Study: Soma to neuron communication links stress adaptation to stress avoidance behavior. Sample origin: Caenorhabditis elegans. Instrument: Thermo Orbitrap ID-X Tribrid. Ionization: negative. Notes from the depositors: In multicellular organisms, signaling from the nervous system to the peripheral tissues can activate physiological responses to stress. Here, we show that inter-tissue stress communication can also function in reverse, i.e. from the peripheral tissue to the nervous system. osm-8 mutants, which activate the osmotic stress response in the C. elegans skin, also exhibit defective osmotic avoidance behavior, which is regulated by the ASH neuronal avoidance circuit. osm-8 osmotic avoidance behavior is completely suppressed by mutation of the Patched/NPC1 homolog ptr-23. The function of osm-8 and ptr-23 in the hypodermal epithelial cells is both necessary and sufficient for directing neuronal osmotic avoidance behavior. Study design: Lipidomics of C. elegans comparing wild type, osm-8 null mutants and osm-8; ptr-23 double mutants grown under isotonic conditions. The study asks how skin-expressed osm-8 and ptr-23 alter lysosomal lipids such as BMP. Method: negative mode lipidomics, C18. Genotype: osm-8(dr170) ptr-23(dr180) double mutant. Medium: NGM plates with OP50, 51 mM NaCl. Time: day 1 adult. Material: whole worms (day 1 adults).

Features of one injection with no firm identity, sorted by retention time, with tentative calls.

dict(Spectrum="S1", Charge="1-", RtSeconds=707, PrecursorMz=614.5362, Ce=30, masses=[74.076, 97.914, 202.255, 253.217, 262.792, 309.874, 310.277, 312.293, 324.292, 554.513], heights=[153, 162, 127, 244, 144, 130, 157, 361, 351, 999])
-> The ion is C36H72NO6-. A better scan would help confirm this.

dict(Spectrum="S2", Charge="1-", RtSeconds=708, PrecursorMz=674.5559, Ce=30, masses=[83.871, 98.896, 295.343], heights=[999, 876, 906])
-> Ion formula probably C38H76NO8-. This ion alone may not settle the call. Some main peaks are unassigned, so the spectrum may be mixed.

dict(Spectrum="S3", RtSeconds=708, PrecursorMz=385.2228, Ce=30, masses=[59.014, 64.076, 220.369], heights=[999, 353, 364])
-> Ion formula probably C20H33O7-. A better scan would help confirm this. (p = 0.87) The spectrum may be mixed.
Fragment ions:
59.014 = C2H3O2-
